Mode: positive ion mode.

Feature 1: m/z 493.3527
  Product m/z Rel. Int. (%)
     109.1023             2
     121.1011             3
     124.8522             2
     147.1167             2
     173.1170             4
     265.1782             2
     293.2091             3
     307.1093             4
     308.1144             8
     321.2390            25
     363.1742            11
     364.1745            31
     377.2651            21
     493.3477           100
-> By mass alone: 173.1170 C9H17O3+, 147.1167 C11H15+, 121.1011 C9H13+. Eluted at 420 s.

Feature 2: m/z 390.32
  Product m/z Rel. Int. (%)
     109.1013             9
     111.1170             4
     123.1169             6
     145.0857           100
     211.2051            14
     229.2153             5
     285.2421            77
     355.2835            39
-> By mass alone: 145.0857 C7H13O3+, 123.1169 C9H15+, 109.1013 C8H13+. Eluted at 420 s.

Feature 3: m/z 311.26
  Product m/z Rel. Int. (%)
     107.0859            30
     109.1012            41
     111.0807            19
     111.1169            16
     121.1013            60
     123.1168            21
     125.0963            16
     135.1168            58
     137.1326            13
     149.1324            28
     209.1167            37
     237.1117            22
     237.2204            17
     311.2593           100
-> By mass alone: 137.1326 C10H17+, 125.0963 C8H13O+, 123.1168 C9H15+, 121.1013 C9H13+, 111.1169 C8H15+, 111.0807 C7H11O+, 109.1012 C8H13+, 107.0859 C8H11+. Eluted at 425 s.

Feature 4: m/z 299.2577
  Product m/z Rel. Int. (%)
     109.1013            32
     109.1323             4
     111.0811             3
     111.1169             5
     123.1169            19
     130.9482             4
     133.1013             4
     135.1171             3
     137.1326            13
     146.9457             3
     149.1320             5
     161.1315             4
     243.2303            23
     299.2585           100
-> By mass alone: 137.1326 C10H17+, 123.1169 C9H15+, 111.1169 C8H15+, 111.0811 C7H11O+, 109.1013 C8H13+. Eluted at 430 s.

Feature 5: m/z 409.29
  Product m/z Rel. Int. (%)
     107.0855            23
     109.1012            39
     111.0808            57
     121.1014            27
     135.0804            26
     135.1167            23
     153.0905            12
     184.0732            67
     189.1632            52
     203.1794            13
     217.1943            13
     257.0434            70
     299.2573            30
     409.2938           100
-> By mass alone: 135.1167 C10H15+, 135.0804 C9H11O+, 121.1014 C9H13+, 111.0808 C7H11O+, 109.1012 C8H13+, 107.0855 C8H11+. Eluted at 430 s.

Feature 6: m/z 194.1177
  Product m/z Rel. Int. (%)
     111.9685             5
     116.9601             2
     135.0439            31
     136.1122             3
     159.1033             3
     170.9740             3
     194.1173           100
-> By mass alone: 136.1122 C9H14N+. Eluted at 433 s.

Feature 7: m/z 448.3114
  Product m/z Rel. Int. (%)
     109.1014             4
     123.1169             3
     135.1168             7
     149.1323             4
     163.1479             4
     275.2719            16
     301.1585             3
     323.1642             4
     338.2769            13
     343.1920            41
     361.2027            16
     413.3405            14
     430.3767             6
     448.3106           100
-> By mass alone: 163.1479 C12H19+, 149.1323 C11H17+, 135.1168 C10H15+, 123.1169 C9H15+, 109.1014 C8H13+. Eluted at 433 s.

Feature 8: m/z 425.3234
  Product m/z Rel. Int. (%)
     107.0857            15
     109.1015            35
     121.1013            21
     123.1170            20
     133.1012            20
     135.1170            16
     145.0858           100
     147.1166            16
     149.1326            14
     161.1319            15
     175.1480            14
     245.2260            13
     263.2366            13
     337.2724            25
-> By mass alone: 161.1319 C12H17+, 149.1326 C11H17+, 147.1166 C11H15+, 145.0858 C7H13O3+, 135.1170 C10H15+, 133.1012 C10H13+, 123.1170 C9H15+, 121.1013 C9H13+, 109.1015 C8H13+, 107.0857 C8H11+. Eluted at 433 s.

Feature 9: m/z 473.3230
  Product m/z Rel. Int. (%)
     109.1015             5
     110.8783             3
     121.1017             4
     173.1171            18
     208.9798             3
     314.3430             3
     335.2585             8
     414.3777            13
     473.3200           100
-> By mass alone: 173.1171 C9H17O3+, 121.1017 C9H13+, 109.1015 C8H13+. Eluted at 439 s.

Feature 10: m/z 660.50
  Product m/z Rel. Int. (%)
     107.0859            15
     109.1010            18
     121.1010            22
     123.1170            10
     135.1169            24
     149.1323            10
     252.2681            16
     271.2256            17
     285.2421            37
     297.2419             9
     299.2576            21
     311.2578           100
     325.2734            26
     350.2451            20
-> By mass alone: 149.1323 C11H17+, 135.1169 C10H15+, 123.1170 C9H15+, 121.1010 C9H13+, 109.1010 C8H13+, 107.0859 C8H11+. Eluted at 441 s.

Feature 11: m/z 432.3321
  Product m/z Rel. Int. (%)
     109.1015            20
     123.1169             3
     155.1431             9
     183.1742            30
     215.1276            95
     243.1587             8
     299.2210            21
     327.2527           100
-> By mass alone: 155.1431 C10H19O+, 109.1015 C8H13+. Eluted at 448 s.

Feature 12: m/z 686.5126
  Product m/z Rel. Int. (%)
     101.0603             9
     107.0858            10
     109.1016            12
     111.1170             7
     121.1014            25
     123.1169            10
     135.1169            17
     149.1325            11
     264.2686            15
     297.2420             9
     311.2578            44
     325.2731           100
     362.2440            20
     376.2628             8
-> By mass alone: 149.1325 C11H17+, 135.1169 C10H15+, 123.1169 C9H15+, 121.1014 C9H13+, 111.1170 C8H15+, 109.1016 C8H13+, 107.0858 C8H11+, 101.0603 C5H9O2+. Eluted at 454 s.

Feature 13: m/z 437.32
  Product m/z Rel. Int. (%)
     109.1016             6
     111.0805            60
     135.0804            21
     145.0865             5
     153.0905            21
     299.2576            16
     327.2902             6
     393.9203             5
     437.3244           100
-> By mass alone: 145.0865 C7H13O3+, 135.0804 C9H11O+, 111.0805 C7H11O+, 109.1016 C8H13+. Eluted at 460 s.

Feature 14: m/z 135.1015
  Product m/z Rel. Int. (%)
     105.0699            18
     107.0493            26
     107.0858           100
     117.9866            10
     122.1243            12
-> Not annotated. Eluted at 462 s.

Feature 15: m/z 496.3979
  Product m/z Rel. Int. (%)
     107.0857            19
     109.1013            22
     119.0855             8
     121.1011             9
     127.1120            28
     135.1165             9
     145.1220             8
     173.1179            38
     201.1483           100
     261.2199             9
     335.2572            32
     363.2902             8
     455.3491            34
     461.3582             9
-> By mass alone: 173.1179 C9H17O3+, 145.1220 C8H17O2+, 135.1165 C10H15+, 127.1120 C8H15O+, 121.1011 C9H13+, 119.0855 C9H11+, 109.1013 C8H13+, 107.0857 C8H11+. Eluted at 464 s.

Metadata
Organisms in the study include: Homo sapiens, Felis catus
Acquired on: qExactive
Study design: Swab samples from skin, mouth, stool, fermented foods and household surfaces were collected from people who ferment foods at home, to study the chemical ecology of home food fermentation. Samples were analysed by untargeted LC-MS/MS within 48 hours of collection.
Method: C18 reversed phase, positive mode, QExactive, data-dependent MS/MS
Extract: 70% methanol swab extract
Study: Fermentation Festival Samples GNPS
